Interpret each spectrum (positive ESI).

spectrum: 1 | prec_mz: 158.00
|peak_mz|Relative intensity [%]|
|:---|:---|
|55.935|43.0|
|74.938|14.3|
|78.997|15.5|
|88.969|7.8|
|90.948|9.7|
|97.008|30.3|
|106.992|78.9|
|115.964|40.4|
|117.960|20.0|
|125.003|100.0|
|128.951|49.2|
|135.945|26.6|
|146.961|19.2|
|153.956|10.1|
Likely inorganic or metal-containing ion. Confidence 0.80. Eluted at 4.3 min.

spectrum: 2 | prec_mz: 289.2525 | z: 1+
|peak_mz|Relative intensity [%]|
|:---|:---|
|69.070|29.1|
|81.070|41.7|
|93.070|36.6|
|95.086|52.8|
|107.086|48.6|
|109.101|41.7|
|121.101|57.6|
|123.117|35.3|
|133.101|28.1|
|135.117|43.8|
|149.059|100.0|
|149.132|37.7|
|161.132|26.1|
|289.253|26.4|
By mass alone: 161.132 C12H17+, 149.132 C11H17+, 109.101 C8H13+, 107.086 C8H11+, 95.086 C7H11+, 93.070 C7H9+, 81.070 C6H9+, 69.070 C5H9+. Eluted at 4.3 min.

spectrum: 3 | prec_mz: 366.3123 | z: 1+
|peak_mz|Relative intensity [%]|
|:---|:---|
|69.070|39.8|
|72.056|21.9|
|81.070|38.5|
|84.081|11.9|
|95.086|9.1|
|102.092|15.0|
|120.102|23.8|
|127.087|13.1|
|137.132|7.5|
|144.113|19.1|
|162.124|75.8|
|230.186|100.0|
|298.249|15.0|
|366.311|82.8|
By mass alone: 162.124 C6H16N3O2+, 144.113 C6H14N3O+, 137.132 C10H17+, 127.087 C6H11N2O+, 120.102 C5H14NO2+, 102.092 C5H12NO+, 95.086 C7H11+, 84.081 C5H10N+, 81.070 C6H9+, 69.070 C5H9+. Eluted at 4.3 min.

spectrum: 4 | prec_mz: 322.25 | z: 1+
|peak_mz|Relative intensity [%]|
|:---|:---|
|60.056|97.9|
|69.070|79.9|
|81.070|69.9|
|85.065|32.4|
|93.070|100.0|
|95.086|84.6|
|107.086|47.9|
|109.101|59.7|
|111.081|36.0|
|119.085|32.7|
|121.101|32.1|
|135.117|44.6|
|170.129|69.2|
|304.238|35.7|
By mass alone: 170.129 C8H16N3O+, 119.085 C9H11+, 111.081 C7H11O+, 109.101 C8H13+, 107.086 C8H11+, 95.086 C7H11+, 93.070 C7H9+, 85.065 C5H9O+, 81.070 C6H9+, 69.070 C5H9+. Eluted at 4.2 min.

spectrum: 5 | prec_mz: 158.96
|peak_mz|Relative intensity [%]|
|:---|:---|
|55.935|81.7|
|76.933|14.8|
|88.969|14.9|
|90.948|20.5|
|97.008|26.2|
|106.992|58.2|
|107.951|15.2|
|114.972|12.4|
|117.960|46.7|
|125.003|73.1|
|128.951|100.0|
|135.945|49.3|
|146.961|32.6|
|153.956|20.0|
Likely inorganic or metal-containing ion. Confidence 0.80. Eluted at 4.3 min.

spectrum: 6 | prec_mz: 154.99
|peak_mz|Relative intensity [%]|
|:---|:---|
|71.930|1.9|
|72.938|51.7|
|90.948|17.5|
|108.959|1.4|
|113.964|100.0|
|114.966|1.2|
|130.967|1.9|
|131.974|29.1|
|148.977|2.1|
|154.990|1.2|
Likely inorganic or metal-containing ion. Confidence 0.80. Eluted at 4.3 min.

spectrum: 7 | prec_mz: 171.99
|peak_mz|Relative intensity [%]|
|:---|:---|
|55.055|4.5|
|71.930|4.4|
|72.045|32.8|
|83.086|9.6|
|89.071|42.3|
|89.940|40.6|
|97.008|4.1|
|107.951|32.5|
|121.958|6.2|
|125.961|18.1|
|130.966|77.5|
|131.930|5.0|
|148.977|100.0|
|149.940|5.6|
Likely inorganic or metal-containing ion. Confidence 0.80. Eluted at 4.3 min.

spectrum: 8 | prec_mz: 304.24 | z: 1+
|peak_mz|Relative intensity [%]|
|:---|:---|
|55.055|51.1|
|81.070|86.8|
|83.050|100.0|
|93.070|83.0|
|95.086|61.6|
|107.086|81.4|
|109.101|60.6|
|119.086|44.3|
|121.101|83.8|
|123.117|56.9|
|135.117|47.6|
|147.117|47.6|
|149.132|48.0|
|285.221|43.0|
By mass alone: 149.132 C11H17+, 119.086 C9H11+, 109.101 C8H13+, 107.086 C8H11+, 95.086 C7H11+, 93.070 C7H9+, 83.050 C5H7O+, 81.070 C6H9+. Eluted at 4.3 min.

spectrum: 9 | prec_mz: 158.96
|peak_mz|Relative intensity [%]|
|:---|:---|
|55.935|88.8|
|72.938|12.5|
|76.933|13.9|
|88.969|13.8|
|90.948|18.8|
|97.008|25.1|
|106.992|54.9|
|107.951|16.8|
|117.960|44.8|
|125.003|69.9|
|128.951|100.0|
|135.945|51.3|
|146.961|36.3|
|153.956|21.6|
Likely inorganic or metal-containing ion. Confidence 0.80. Eluted at 4.2 min.

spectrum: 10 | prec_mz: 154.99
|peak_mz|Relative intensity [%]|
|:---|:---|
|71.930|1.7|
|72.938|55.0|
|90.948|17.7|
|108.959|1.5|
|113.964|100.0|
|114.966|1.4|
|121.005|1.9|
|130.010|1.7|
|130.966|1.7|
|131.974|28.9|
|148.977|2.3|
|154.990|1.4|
Likely inorganic or metal-containing ion. Confidence 0.80. Eluted at 4.2 min.

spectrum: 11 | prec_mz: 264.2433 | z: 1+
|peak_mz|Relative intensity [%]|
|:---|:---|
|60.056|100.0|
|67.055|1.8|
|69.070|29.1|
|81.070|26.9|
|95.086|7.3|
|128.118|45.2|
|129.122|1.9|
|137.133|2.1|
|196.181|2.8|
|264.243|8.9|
By mass alone: 128.118 C6H14N3+, 95.086 C7H11+, 81.070 C6H9+, 69.070 C5H9+. Eluted at 4.2 min.

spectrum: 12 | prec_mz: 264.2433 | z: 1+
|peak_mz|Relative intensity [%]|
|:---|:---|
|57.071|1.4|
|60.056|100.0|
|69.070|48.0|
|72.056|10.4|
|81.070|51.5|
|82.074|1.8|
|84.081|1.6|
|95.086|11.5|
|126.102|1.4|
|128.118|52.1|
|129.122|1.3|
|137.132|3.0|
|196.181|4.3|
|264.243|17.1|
By mass alone: 128.118 C6H14N3+, 95.086 C7H11+, 81.070 C6H9+, 69.070 C5H9+. Eluted at 4.3 min.

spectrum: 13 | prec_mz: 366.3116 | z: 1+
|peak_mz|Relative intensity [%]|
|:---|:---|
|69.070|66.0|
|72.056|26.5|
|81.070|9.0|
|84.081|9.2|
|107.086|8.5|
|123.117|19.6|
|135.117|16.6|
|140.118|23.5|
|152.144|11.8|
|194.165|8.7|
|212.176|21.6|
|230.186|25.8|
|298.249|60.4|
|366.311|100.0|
By mass alone: 152.144 C10H18N+, 140.118 C7H14N3+, 107.086 C8H11+, 84.081 C5H10N+, 81.070 C6H9+, 69.070 C5H9+. Eluted at 4.3 min.

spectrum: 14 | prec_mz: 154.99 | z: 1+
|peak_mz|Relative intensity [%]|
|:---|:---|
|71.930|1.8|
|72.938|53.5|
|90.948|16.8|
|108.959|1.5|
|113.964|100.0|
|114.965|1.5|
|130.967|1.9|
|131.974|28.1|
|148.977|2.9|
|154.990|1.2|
Likely inorganic or metal-containing ion. Confidence 0.80. Eluted at 4.3 min.

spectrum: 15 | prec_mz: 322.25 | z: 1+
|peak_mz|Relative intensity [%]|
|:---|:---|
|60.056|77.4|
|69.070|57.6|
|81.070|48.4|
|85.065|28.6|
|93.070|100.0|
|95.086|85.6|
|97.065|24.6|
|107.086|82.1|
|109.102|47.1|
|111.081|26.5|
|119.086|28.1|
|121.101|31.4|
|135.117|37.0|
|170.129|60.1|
By mass alone: 170.129 C8H16N3O+, 119.086 C9H11+, 111.081 C7H11O+, 109.102 C8H13+, 107.086 C8H11+, 97.065 C6H9O+, 95.086 C7H11+, 93.070 C7H9+, 85.065 C5H9O+, 81.070 C6H9+, 69.070 C5H9+. Eluted at 4.3 min.

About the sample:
Sample origin: Euphorbiaceae
Mass spectrometer: Q-Exactive Plus
Preparation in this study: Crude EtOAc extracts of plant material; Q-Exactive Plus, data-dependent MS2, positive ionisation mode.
Extract: ethyl acetate
Method: Q-Exactive Plus, ddMS2, positive mode
Setting: New Caledonia
Material: plant crude extract
Data set: New Caledonian Euphorbiaceae part1
